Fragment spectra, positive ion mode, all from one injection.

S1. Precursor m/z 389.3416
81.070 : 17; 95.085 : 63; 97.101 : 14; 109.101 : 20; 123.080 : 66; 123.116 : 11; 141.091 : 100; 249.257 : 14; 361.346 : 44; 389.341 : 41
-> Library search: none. Tentative formulas, best first: C26H45O2+ 0.88. Assuming C26H45O2+: fragment formulas: 361.346 C25H45O+, 249.257 C18H33+, 141.091 C8H13O2+, 123.116 C9H15+, 123.080 C8H11O+, 109.101 C8H13+, 97.101 C7H13+, 95.085 C7H11+, 81.070 C6H9+. Precursor loses CO to 361.346. Observed at 872 s.

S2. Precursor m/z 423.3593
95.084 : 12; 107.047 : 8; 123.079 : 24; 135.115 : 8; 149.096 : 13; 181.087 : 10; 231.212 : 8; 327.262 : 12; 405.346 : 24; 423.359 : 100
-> The ion is C30H47O+. A better scan would help confirm this. Observed at 881 s.
Peak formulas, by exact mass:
95.084: C7H11+
107.047: C7H7O+
123.079: C8H11O+
135.115: C10H15+
149.096: C10H13O+
231.212: C17H27+
405.346: C30H45+
423.359: C30H47O+ precursor

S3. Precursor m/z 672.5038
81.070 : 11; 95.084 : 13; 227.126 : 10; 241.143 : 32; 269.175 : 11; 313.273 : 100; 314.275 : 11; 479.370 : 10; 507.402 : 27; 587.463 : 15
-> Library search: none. Tentative formulas, best first: C37H70NO9+ 0.21. Fragments with one fitting formula: 81.070 C6H9+. Observed at 864 s.

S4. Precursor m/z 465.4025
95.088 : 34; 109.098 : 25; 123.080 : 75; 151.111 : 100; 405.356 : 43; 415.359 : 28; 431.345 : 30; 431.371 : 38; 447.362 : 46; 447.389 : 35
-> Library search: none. No formula scored well. Precursor loses H2O to 447.389. Observed at 879 s.

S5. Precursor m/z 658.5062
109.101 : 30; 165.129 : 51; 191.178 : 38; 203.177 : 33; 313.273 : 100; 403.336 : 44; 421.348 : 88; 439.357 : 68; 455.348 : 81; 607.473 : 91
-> Ion formula probably C40H68NO6+. A better scan would help confirm this. Observed at 869 s.
Peak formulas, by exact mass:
109.101: C8H13+
165.129: C11H17O+
191.178: C14H23+
203.177: C15H23+
313.273: C19H37O3+
439.357: C30H47O2+
455.348: C30H47O3+

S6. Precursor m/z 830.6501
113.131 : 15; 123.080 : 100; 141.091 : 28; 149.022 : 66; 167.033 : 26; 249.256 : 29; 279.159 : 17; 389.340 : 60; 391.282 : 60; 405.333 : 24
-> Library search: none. No formula scored well. Fragments with one fitting formula: 113.131 C8H17+. Observed at 864 s.

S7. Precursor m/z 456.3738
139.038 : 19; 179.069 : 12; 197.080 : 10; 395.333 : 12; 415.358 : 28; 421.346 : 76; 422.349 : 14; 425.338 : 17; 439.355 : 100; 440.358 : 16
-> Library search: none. No formula scored well. Observed at 882 s.

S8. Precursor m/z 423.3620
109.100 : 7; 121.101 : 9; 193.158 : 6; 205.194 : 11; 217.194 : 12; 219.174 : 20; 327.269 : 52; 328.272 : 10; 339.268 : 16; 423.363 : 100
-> Ion C30H47O+, likely [M+H]+ of C30H46O; structure open. Observed at 854 s.
Peak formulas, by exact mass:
109.100: C8H13+
193.158: C13H21O+
205.194: C15H25+
217.194: C16H25+
219.174: C15H23O+
327.269: C23H35O+
339.268: C24H35O+
423.363: C30H47O+ precursor

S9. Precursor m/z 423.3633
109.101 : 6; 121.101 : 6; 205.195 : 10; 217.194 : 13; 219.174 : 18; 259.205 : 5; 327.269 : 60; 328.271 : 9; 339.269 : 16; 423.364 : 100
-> Ion C30H47O+, likely [M+H]+ of C30H46O; structure open. Observed at 856 s.
Peak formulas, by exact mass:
109.101: C8H13+
205.195: C15H25+
217.194: C16H25+
219.174: C15H23O+
259.205: C18H27O+
327.269: C23H35O+
339.269: C24H35O+
423.364: C30H47O+ precursor

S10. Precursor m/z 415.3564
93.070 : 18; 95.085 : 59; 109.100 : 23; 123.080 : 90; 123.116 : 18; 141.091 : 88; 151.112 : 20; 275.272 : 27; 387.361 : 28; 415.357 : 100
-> Ion formula probably C28H47O2+. Possibly formed in the source. Observed at 904 s.
Peak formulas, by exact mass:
93.070: C7H9+
95.085: C7H11+
109.100: C8H13+
123.080: C8H11O+
123.116: C9H15+
141.091: C8H13O2+
151.112: C10H15O+
275.272: C20H35+
387.361: C27H47O+
415.357: C28H47O2+ precursor

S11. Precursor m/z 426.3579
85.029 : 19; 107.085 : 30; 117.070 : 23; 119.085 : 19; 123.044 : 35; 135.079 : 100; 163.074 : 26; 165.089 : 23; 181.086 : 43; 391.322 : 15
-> Ion formula probably C25H48NO4+. Observed at 906 s.
Peak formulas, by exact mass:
85.029: C4H5O2+
107.085: C8H11+
117.070: C9H9+
119.085: C9H11+
123.044: C7H7O2+
135.079: C9H11O+
163.074: C10H11O2+
165.089: C10H13O2+
181.086: C10H13O3+
391.322: C25H43O3+

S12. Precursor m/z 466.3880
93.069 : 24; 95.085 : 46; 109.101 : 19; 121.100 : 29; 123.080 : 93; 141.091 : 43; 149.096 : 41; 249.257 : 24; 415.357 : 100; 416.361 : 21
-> Ion C28H52NO4+, likely [M+NH4]+ of C28H48O4; structure open. Observed at 903 s.
Peak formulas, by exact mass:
93.069: C7H9+
95.085: C7H11+
109.101: C8H13+
123.080: C8H11O+
141.091: C8H13O2+
149.096: C10H13O+
249.257: C18H33+

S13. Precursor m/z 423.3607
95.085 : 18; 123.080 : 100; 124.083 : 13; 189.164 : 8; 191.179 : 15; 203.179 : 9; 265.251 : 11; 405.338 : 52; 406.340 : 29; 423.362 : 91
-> Ion formula probably C30H47O+. A better scan would help confirm this. Observed at 900 s.
Peak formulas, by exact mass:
95.085: C7H11+
123.080: C8H11O+
189.164: C14H21+
191.179: C14H23+
203.179: C15H23+
265.251: C18H33O+
423.362: C30H47O+ precursor

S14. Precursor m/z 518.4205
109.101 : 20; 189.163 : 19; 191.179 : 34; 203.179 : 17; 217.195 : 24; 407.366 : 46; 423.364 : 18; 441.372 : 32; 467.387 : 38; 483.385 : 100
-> Ion C32H56NO4+, likely [M+NH4]+ of C32H52O4; structure open. Observed at 880 s.
Peak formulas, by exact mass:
109.101: C8H13+
189.163: C14H21+
191.179: C14H23+
203.179: C15H23+
217.195: C16H25+
407.366: C30H47+
423.364: C30H47O+
441.372: C30H49O2+
483.385: C32H51O3+

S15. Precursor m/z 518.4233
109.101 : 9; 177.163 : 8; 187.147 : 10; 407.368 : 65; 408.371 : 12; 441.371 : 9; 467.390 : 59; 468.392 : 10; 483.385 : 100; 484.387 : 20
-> Ion C32H56NO4+, likely [M+NH4]+ of C32H52O4; structure open. Observed at 907 s.
Peak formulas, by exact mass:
109.101: C8H13+
177.163: C13H21+
187.147: C14H19+
407.368: C30H47+
441.371: C30H49O2+
483.385: C32H51O3+

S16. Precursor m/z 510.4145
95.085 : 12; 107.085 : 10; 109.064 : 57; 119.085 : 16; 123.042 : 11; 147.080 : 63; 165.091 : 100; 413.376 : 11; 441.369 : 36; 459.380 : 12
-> Ion formula probably C30H56NO5+. This ion alone may not settle the call. Observed at 862 s.
Peak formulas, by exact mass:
95.085: C7H11+
107.085: C8H11+
109.064: C7H9O+
119.085: C9H11+
123.042: C7H7O2+
147.080: C10H11O+
165.091: C10H13O2+
413.376: C29H49O+

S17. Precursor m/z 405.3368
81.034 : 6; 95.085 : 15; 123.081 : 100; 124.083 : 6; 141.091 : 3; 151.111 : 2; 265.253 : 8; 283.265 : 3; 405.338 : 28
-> Ion formula probably C24H46NaO3+. This ion alone may not settle the call. Observed at 898 s.
Peak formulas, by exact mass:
81.034: C5H5O+
95.085: C7H11+
123.081: C8H11O+
405.338: C24H46NaO3+ precursor

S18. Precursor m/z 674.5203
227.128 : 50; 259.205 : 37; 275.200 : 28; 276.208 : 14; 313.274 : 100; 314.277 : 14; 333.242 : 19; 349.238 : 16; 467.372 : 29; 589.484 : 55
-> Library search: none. Tentative formulas, best first: C37H72NO9+ 0.37. Observed at 879 s.

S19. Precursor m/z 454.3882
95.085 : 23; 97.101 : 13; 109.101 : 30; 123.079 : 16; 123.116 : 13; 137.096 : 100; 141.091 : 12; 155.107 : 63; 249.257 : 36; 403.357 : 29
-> Ion C27H52NO4+, likely [M+NH4]+ of C27H48O4; structure open. Observed at 910 s.
Peak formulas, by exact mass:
95.085: C7H11+
97.101: C7H13+
109.101: C8H13+
123.079: C8H11O+
123.116: C9H15+
137.096: C9H13O+
141.091: C8H13O2+
155.107: C9H15O2+
249.257: C18H33+

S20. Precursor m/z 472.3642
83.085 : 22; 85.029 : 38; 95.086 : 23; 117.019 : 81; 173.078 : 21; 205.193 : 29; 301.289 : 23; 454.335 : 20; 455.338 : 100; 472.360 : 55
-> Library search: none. No formula scored well. Precursor loses NH3 to 455.338. Fragments with one fitting formula: 85.029 C4H5O2+, 83.085 C6H11+. Observed at 883 s.

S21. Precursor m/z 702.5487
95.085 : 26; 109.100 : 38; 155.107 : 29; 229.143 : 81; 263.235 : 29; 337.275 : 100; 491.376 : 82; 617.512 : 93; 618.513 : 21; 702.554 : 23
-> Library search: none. Tentative formulas, best first: C46H72NO4+ 0.12; C39H77NO7P+ 0.11. Observed at 884 s.

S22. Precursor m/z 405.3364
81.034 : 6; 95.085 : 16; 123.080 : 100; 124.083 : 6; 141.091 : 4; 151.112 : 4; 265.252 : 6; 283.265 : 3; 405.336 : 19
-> Ion formula probably C24H46NaO3+. This ion alone may not settle the call. Observed at 897 s.
Peak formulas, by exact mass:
81.034: C5H5O+
95.085: C7H11+
123.080: C8H11O+
151.112: C10H15O+
405.336: C24H46NaO3+ precursor

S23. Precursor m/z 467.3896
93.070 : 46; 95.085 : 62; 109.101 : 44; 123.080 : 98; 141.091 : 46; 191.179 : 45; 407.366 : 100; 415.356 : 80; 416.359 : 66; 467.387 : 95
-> Ion formula probably C32H51O2+. Observed at 906 s.
Peak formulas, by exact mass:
93.070: C7H9+
95.085: C7H11+
109.101: C8H13+
123.080: C8H11O+
141.091: C8H13O2+
191.179: C14H23+
407.366: C30H47+
415.356: C28H47O2+
467.387: C32H51O2+ precursor
Ranked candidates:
0.30 CC(=O)OC1CCC2(C)C(CCC3(C)C2CCC2C4C5OCC4(CCC5(C)C)CCC23C)C1(C)C as [M+H-H2O]+
0.06 CC(=O)OC1CCC2(C)C(CCC3(C)C2CC=C2C3(C)CCC34CCC(C)(C)CC23C4)C1(C)C as [M+H]+
0.64 something else

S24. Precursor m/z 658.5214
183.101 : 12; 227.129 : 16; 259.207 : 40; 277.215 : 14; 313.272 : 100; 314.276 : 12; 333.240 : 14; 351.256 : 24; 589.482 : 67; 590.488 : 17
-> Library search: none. No formula scored well. Observed at 889 s.

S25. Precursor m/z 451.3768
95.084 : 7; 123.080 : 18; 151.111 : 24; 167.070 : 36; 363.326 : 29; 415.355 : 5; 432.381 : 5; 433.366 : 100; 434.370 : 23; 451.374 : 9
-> Ion formula probably C28H51O4+. A better scan would help confirm this. Observed at 859 s.
Peak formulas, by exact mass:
95.084: C7H11+
123.080: C8H11O+
151.111: C10H15O+
167.070: C9H11O3+
363.326: C24H43O2+
415.355: C28H47O2+
433.366: C28H49O3+
451.374: C28H51O4+ precursor

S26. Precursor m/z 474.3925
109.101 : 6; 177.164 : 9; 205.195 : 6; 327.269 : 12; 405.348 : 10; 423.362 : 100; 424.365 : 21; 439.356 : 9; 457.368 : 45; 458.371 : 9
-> The ion is C30H52NO3+. Observed at 857 s.

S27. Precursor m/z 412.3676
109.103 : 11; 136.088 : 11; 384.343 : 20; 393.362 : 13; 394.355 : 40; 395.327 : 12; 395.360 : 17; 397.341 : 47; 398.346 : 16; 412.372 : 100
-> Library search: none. No formula scored well. Precursor loses H2O to 394.355. Observed at 909 s.

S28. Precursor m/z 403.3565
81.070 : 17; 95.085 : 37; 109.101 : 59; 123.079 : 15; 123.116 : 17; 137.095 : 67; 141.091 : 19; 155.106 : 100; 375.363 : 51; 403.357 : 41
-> The ion is C27H47O2+. A better scan would help confirm this. Observed at 910 s.
Peak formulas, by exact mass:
81.070: C6H9+
95.085: C7H11+
109.101: C8H13+
123.079: C8H11O+
123.116: C9H15+
137.095: C9H13O+
141.091: C8H13O2+
155.106: C9H15O2+
375.363: C26H47O+
403.357: C27H47O2+ precursor

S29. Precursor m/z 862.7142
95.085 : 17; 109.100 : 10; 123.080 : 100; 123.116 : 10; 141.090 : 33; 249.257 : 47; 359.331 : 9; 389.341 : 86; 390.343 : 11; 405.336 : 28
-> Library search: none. No formula scored well. Observed at 870 s.

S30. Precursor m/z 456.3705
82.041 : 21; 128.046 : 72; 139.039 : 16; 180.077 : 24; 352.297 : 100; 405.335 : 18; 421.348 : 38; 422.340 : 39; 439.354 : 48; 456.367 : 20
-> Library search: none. No formula scored well. Observed at 904 s.

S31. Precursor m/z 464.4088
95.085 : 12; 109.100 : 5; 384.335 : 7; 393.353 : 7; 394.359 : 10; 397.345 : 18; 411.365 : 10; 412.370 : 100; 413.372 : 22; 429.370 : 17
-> Ion C29H54NO3+, likely [M+NH4]+ of C29H50O3; structure open. Likely class: Steroids and steroid derivatives. Observed at 911 s.
Peak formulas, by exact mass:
95.085: C7H11+
109.100: C8H13+
393.353: C29H45+
397.345: C28H45O+
411.365: C29H47O+
429.370: C29H49O2+

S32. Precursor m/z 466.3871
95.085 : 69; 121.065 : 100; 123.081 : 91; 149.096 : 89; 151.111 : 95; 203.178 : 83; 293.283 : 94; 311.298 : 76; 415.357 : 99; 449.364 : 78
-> Ion formula probably C28H52NO4+. Observed at 896 s.
Peak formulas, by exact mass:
95.085: C7H11+
121.065: C8H9O+
123.081: C8H11O+
149.096: C10H13O+
151.111: C10H15O+
203.178: C15H23+
293.283: C20H37O+
449.364: C28H49O4+

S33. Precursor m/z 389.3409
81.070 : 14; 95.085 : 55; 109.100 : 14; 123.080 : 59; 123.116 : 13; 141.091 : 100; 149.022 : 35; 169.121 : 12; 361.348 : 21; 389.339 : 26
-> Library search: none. Tentative formulas, best first: C26H45O2+ 0.85. Assuming C26H45O2+: assigned ions: 361.348 C25H45O+, 169.121 C10H17O2+, 141.091 C8H13O2+, 123.116 C9H15+, 123.080 C8H11O+, 109.100 C8H13+, 95.085 C7H11+, 81.070 C6H9+. Precursor loses CO to 361.348. Observed at 868 s.

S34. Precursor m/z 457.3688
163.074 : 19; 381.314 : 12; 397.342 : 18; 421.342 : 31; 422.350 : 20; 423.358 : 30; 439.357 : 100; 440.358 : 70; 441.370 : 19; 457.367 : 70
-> The ion is C30H49O3+. A better scan would help confirm this. Observed at 853 s.
Peak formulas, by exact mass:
163.074: C10H11O2+
381.314: C27H41O+
397.342: C28H45O+
421.342: C30H45O+
439.357: C30H47O2+
457.367: C30H49O3+ precursor

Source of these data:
Sample origin: Euphorbia milii
MS platform: Maxis II q-TOF
Preparation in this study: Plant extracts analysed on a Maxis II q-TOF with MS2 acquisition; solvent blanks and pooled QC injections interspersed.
Dataset: Various plant parts
